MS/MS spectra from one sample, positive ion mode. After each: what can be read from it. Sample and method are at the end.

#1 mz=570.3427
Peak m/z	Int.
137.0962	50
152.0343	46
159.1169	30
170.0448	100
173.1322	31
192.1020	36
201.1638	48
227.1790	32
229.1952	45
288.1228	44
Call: Tentative formulas, best first: C33H48NO7+, score 0.80. Assuming C33H48NO7+: assigned ions: 288.1228 C16H18NO4+, 229.1952 C17H25+, 227.1790 C17H23+, 201.1638 C15H21+, 192.1020 C11H14NO2+, 170.0448 C7H8NO4+, 152.0343 C7H6NO3+, 137.0962 C9H13O+. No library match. Retention time: 6.9 min.

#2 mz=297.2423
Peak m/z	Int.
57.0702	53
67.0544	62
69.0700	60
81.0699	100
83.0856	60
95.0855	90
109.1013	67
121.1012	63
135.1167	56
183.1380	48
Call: A weak lead: FA 18:1;O2, C18H34O4, [M+H-H2O]+. Confidence 0.52. Retention time: 7.0 min.
Fragment ions: 183.1380: C11H19O2+ (loss of C7H14O) | 135.1167: C10H15+ (loss of C8H18O3) | 121.1012: C9H13+ (loss of C9H20O3) | 109.1013: C8H13+ (loss of C10H20O3) | 95.0855: C7H11+ | 83.0856: C6H11+ | 81.0699: C6H9+ | 69.0700: C5H9+ | 67.0544: C5H7+ | 57.0702: C4H9+

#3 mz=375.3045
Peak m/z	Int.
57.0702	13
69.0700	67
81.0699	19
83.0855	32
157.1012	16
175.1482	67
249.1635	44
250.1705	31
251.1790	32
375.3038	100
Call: Tentative composition C28H39+. Confidence 0.83. Retention time: 7.0 min.
Fragment ions: 375.3038: precursor | 251.1790: C19H23+ (loss of C9H16) | 249.1635: C19H21+ (loss of C9H18) | 175.1482: C13H19+ | 157.1012: C12H13+ | 83.0855: C6H11+ | 81.0699: C6H9+ | 69.0700: C5H9+ | 57.0702: C4H9+

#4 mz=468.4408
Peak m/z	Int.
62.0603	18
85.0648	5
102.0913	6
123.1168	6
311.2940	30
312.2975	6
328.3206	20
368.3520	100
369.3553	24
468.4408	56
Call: [M+H]+ of C29H57NO3; probably CCCCCCCCCCCCCCCCCC(=O)OCCN1C(C)(C)CC(O)CC1(C)C or a near isomer. Confidence 0.70. Retention time: 7.0 min.
Fragment ions: 468.4408: precursor | 368.3520: C23H46NO2+ (loss of C6H12O) | 328.3206: C20H42NO2+ (loss of C9H16O) | 311.2940: C20H39O2+ (loss of C9H19NO) | 123.1168: C9H15+ | 102.0913: C5H12NO+ | 85.0648: C5H9O+ | 62.0603: C2H8NO+
Candidates for C29H57NO3 [M+H]+, with the chance of each: CCCCCCCCCCCCCCCCCC(=O)OCCN1C(C)(C)CC(O)CC1(C)C: 70% | not listed: 30%

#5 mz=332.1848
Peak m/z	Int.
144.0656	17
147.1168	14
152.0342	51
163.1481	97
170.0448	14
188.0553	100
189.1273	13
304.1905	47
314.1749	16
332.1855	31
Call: The ion is C19H26NO4+. Confidence 1.00. Retention time: 7.0 min.
Fragment ions: 332.1855: precursor | 314.1749: C19H24NO3+ (loss of H2O) | 304.1905: C18H26NO3+ (loss of CO) | 189.1273: C13H17O+ (loss of C6H9NO3) | 170.0448: C7H8NO4+ (loss of C12H18) | 163.1481: C12H19+ (loss of C7H7NO4) | 152.0342: C7H6NO3+ (loss of C12H20O) | 147.1168: C11H15+ (loss of C8H11NO4) | 144.0656: C6H10NO3+ (loss of C13H16O)

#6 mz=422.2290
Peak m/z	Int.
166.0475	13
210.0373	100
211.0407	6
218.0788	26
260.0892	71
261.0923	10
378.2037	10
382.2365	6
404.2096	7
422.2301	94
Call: Tentative composition C24H33NNaO4+. This ion alone may not settle the call. Confidence 0.90. Retention time: 7.1 min.
Fragment ions: 422.2301: precursor | 378.2037: C22H29NNaO3+ (loss of C2H4O) | 260.0892: C12H15NNaO4+ (loss of C12H18) | 218.0788: C10H13NNaO3+ | 166.0475: C6H9NNaO3+

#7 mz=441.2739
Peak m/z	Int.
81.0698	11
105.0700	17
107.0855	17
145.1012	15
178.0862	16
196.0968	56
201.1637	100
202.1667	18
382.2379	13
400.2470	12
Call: Tentative composition C26H37N2O4+. This ion alone may not settle the call. Confidence 0.72. Retention time: 7.1 min.
Fragment ions: 400.2470: C24H34NO4+ (loss of C2H3N) | 382.2379: C24H32NO3+ (loss of C2H5NO) | 201.1637: C15H21+ | 196.0968: C10H14NO3+ | 178.0862: C10H12NO2+ | 145.1012: C11H13+ | 107.0855: C8H11+ | 105.0700: C8H9+ | 81.0698: C6H9+

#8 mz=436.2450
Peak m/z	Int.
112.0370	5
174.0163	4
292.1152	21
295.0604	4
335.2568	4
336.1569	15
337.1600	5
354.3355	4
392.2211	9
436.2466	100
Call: No formula scored well. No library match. Retention time: 7.1 min.

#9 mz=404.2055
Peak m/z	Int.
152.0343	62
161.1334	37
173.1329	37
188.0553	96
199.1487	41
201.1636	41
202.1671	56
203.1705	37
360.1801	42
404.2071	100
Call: No formula scored well. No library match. Retention time: 7.1 min.

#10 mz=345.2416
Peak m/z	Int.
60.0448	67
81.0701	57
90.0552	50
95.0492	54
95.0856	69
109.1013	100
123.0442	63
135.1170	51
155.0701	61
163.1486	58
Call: Tentative composition C22H33O3+. Confidence 0.83. Retention time: 7.1 min.
Fragment ions: 163.1486: C12H19+ (loss of C10H14O3) | 155.0701: C8H11O3+ (loss of C14H22) | 135.1170: C10H15+ | 123.0442: C7H7O2+ | 109.1013: C8H13+ | 95.0856: C7H11+ | 95.0492: C6H7O+ | 81.0701: C6H9+

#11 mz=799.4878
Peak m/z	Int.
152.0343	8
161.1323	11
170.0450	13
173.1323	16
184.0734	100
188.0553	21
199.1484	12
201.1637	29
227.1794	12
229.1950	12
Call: Low-mass fragments fit 170.0450 C7H8NO4+. No formula scored well. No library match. Retention time: 7.1 min.

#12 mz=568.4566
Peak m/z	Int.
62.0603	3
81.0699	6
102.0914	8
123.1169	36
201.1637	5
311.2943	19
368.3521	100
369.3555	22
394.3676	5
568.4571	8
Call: Ion C33H62NO6+, likely [M+H]+ of C33H61NO6; structure open. Confidence 0.84. Retention time: 7.1 min.
Fragment ions: 568.4571: precursor | 394.3676: C25H48NO2+ (loss of C8H14O4) | 368.3521: C23H46NO2+ | 311.2943: C20H39O2+ | 201.1637: C15H21+ | 123.1169: C9H15+ | 102.0914: C5H12NO+ | 81.0699: C6H9+
Candidates for C33H61NO6 [M+H]+, with the chance of each: CCCCCCCCCCCCCCCCCC(=O)OCCN1C(C)(C)CC(OC(=O)CCC(=O)O)CC1(C)C (in silico): 21% | not listed: 79%

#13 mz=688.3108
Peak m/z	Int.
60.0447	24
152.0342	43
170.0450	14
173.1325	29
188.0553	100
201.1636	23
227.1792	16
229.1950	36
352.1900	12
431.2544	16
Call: Low-mass fragments fit 170.0450 C7H8NO4+, 60.0447 C2H6NO+. Tentative formulas, best first: C39H46NO10+, score 0.45. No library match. Retention time: 7.1 min.

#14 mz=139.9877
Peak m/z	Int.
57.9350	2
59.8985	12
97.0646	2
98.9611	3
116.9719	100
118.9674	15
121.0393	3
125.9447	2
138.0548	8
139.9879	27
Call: Likely inorganic or metal-containing ion. Confidence 0.80. Retention time: 7.2 min.

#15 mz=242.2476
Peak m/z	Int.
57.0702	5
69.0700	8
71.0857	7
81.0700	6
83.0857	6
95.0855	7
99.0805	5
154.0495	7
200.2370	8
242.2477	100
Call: Ion C15H32NO+, likely [M+H]+ of C15H31NO; structure open. Confidence 0.79. Retention time: 7.2 min.
Fragment ions: 242.2477: precursor | 200.2370: C13H30N+ (loss of C2H2O) | 99.0805: C6H11O+ (loss of C9H21N) | 95.0855: C7H11+ (loss of C8H21NO) | 83.0857: C6H11+ (loss of C9H21NO) | 81.0700: C6H9+ (loss of C9H23NO) | 71.0857: C5H11+ (loss of C10H21NO) | 69.0700: C5H9+ (loss of C10H23NO) | 57.0702: C4H9+ (loss of C11H23NO)

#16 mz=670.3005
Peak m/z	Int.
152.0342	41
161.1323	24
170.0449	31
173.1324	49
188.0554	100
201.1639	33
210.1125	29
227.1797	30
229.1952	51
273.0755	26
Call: Low-mass fragments fit 170.0449 C7H8NO4+. Tentative formulas, best first: C39H44NO9+, score 0.48. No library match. Retention time: 7.2 min.

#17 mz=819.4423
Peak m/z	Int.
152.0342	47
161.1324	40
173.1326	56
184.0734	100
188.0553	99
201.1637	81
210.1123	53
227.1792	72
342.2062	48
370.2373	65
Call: No formula scored well. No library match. Retention time: 7.3 min.

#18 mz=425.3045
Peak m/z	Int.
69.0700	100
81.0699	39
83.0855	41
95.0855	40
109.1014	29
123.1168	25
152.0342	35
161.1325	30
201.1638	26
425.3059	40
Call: Low-mass fragments fit 123.1168 C9H15+, 109.1014 C8H13+, 95.0855 C7H11+, 83.0855 C6H11+, 81.0699 C6H9+, 69.0700 C5H9+. No formula scored well. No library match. Retention time: 7.4 min.

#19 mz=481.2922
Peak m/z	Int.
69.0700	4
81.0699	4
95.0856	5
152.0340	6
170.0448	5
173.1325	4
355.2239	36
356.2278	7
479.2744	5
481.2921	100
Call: [M+Na]+ of C28H42O5; a weak lead is Chaxine B, CC(C)C(C)C=CC(C)C1CCC2C(=CC(=O)OC3(C)CCC(O)CC3=O)C(=O)CCC21C or something close to it. Likely class: Prenol lipids. This ion alone may not settle the call. Confidence 0.51. Retention time: 7.4 min.
Fragment ions: 481.2921: precursor | 355.2239: C21H32NaO3+ (loss of C7H10O2) | 95.0856: C7H11+ | 81.0699: C6H9+ | 69.0700: C5H9+

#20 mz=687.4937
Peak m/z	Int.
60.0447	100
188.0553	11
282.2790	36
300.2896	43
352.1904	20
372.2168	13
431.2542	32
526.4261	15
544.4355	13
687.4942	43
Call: Tentative formulas, best first: C40H67N2O7+, score 0.85. If right, neutral C40H66N2O7, [M+H]+. Assuming C40H67N2O7+: peaks explained: 544.4355 C34H58NO4+, 526.4261 C34H56NO3+, 431.2542 C24H35N2O5+, 372.2168 C22H30NO4+, 352.1904 C22H26NO3+, 300.2896 C18H38NO2+, 282.2790 C18H36NO+, 188.0553 C7H10NO5+, 60.0447 C2H6NO+. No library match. Retention time: 7.4 min.

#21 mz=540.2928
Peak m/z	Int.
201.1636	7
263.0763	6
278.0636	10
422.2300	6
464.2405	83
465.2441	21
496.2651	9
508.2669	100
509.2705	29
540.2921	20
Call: Tentative composition C29H43NNaO7+. Confidence 0.60. Retention time: 7.4 min.
Fragment ions: 540.2921: precursor | 508.2669: C28H39NNaO6+ (loss of CH4O) | 464.2405: C26H35NNaO5+ (loss of C3H8O2) | 422.2300: C24H33NNaO4+ (loss of C5H10O3) | 278.0636: C11H13NNaO6+ | 201.1636: C15H21+

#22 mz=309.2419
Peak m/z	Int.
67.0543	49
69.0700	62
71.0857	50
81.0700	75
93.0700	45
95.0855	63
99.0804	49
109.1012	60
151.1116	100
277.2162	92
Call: Likely the lipid FA 18:3;O methyl ester (C19H32O3, [M+H]+). Confidence 0.73. Retention time: 7.5 min.
Fragment ions: 277.2162: C18H29O2+ (loss of CH4O) | 151.1116: C10H15O+ (loss of C9H18O2) | 109.1012: C8H13+ | 99.0804: C6H11O+ | 95.0855: C7H11+ | 93.0700: C7H9+ | 81.0700: C6H9+ | 71.0857: C5H11+ | 69.0700: C5H9+ | 67.0543: C5H7+

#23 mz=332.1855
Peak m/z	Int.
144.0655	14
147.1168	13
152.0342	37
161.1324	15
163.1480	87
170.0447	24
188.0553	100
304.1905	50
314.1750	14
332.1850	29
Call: The ion is C19H26NO4+. Confidence 1.00. Retention time: 7.5 min.
Fragment ions: 332.1850: precursor | 314.1750: C19H24NO3+ (loss of H2O) | 304.1905: C18H26NO3+ (loss of CO) | 170.0447: C7H8NO4+ (loss of C12H18) | 163.1480: C12H19+ (loss of C7H7NO4) | 152.0342: C7H6NO3+ (loss of C12H20O) | 147.1168: C11H15+ (loss of C8H11NO4) | 144.0655: C6H10NO3+ (loss of C13H16O)

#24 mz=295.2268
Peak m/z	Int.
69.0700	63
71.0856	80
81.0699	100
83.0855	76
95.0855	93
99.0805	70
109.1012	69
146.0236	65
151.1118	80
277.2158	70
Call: Ion C18H31O3+, likely [M+H]+ of C18H30O3; structure open. Likely class: Fatty Acyls. Confidence 0.80. Retention time: 7.5 min.
Fragment ions: 277.2158: C18H29O2+ (loss of H2O) | 151.1118: C10H15O+ (loss of C8H16O2) | 109.1012: C8H13+ (loss of C10H18O3) | 99.0805: C6H11O+ (loss of C12H20O2) | 95.0855: C7H11+ | 83.0855: C6H11+ | 81.0699: C6H9+ | 71.0856: C5H11+ | 69.0700: C5H9+

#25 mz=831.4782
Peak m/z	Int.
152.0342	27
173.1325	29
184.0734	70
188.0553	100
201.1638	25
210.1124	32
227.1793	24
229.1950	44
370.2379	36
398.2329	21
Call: No formula scored well. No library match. Retention time: 7.5 min.

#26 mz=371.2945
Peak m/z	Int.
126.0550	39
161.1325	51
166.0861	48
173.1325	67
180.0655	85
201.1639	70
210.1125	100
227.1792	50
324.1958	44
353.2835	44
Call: Tentative composition C25H39O2+. Confidence 0.62. Retention time: 7.6 min.
Fragment ions: 353.2835: C25H37O+ (loss of H2O) | 227.1792: C17H23+ (loss of C8H16O2) | 201.1639: C15H21+ (loss of C10H18O2)

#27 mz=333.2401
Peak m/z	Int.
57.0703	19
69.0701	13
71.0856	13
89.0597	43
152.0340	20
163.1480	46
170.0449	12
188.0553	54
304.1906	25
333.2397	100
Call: Ion C19H34NaO3+, likely [M+Na]+ of C19H34O3; structure open. This ion alone may not settle the call. Confidence 0.76. Retention time: 7.6 min.
Fragment ions: 333.2397: precursor | 163.1480: C12H19+ (loss of C7H15NaO3) | 71.0856: C5H11+ | 69.0701: C5H9+ | 57.0703: C4H9+

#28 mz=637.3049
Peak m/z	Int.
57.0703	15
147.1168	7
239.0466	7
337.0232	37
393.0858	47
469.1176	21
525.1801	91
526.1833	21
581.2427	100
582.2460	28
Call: Tentative composition C33H51O8P2+. Confidence 0.58. Retention time: 7.7 min.
Fragment ions: 581.2427: C29H43O8P2+ (loss of C4H8) | 525.1801: C25H35O8P2+ (loss of C8H16) | 469.1176: C21H27O8P2+ (loss of C12H24) | 393.0858: C15H23O8P2+ | 337.0232: C11H15O8P2+ | 239.0466: C11H12O4P+ | 147.1168: C11H15+ | 57.0703: C4H9+
Candidates for C33H50O8P2 [M+H]+, with the chance of each: CC(C)(C)c1ccc(OP2(=O)OCC3(CO2)COP(=O)(Oc2ccc(C(C)(C)C)cc2C(C)(C)C)OC3)c(C(C)(C)C)c1: 47% | not listed: 53%

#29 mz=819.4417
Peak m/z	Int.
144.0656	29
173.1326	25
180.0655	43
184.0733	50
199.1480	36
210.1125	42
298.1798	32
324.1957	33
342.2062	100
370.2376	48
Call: Low-mass fragments fit 144.0656 C6H10NO3+. No formula scored well. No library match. Retention time: 7.7 min.

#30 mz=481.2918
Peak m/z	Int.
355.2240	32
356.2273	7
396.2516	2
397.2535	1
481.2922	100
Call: Ion C28H42NaO5+, likely [M+Na]+ of C28H42O5; structure open. Likely class: Prenol lipids. Confidence 0.84. Retention time: 7.7 min.
Fragment ions: 481.2922: precursor | 355.2240: C21H32NaO3+ (loss of C7H10O2)
Candidates for C28H42O5 [M+Na]+, with the chance of each: Chaxine B, CC(C)C(C)C=CC(C)C1CCC2C(=CC(=O)OC3(C)CCC(O)CC3=O)C(=O)CCC21C: 30% | CC(C)C(C)C=CC(C)C1CCC2C(=CC(=O)OC3CCC(C)(O)C(=O)C3)C(=O)CCC21C: 5% | not listed: 65%

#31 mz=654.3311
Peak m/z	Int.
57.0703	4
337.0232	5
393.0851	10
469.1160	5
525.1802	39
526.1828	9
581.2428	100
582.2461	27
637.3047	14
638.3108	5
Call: Tentative composition C33H54NO8P2+. This spectrum alone may not be enough to confirm it. Confidence 0.65. Retention time: 7.7 min.
Fragment ions: 637.3047: C33H51O8P2+ (loss of NH3) | 581.2428: C29H43O8P2+ (loss of C4H11N) | 525.1802: C25H35O8P2+ (loss of C8H19N) | 469.1160: C21H27O8P2+ (loss of C12H27N) | 393.0851: C15H23O8P2+ | 337.0232: C11H15O8P2+ | 57.0703: C4H9+
Candidates for C33H50O8P2 [M+NH4]+, with the chance of each: CC(C)(C)c1ccc(OP2(=O)OCC3(CO2)COP(=O)(Oc2ccc(C(C)(C)C)cc2C(C)(C)C)OC3)c(C(C)(C)C)c1: 34% | not listed: 66%

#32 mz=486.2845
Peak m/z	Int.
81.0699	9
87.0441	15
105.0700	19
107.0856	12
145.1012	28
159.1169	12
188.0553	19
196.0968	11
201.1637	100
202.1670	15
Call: Ion C28H40NO6+, likely [M+H]+ of C28H39NO6; structure open. Confidence 0.82. Retention time: 7.8 min.
Fragment ions: 201.1637: C15H21+ | 196.0968: C10H14NO3+ | 188.0553: C7H10NO5+ | 145.1012: C11H13+ | 107.0856: C8H11+ | 105.0700: C8H9+ | 87.0441: C4H7O2+ | 81.0699: C6H9+

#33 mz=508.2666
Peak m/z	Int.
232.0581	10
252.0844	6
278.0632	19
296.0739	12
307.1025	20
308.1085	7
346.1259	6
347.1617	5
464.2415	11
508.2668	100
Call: Ion C28H39NNaO6+, likely [M+Na]+ of C28H39NO6; structure open. This ion alone may not settle the call. Confidence 0.75. Retention time: 7.8 min.
Fragment ions: 508.2668: precursor | 464.2415: C26H35NNaO5+ (loss of C2H4O) | 347.1617: C21H24NaO3+ (loss of C7H15NO3) | 346.1259: C16H21NNaO6+ (loss of C12H18) | 307.1025: C13H18NNaO6+• | 278.0632: C11H13NNaO6+ | 252.0844: C10H15NNaO5+ | 232.0581: C10H11NNaO4+

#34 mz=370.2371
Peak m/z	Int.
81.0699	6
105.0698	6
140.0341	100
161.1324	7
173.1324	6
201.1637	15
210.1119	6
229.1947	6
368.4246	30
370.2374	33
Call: Ion C23H32NO3+, likely [M+H]+ of C23H31NO3; structure open. Confidence 0.83. Retention time: 7.8 min.
Fragment ions: 370.2374: precursor | 229.1947: C17H25+ (loss of C6H7NO3) | 210.1119: C11H16NO3+ (loss of C12H16) | 201.1637: C15H21+ (loss of C8H11NO3) | 140.0341: C6H6NO3+ | 105.0698: C8H9+ | 81.0699: C6H9+

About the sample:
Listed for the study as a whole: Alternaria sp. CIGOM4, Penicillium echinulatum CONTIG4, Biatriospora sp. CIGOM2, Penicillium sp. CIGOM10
Acquired on: Q Exactive Plus
Sample metadata: material: fungal solid rice culture extract; extract: methanol-chloroform 1:1, defatted with hexane
Study: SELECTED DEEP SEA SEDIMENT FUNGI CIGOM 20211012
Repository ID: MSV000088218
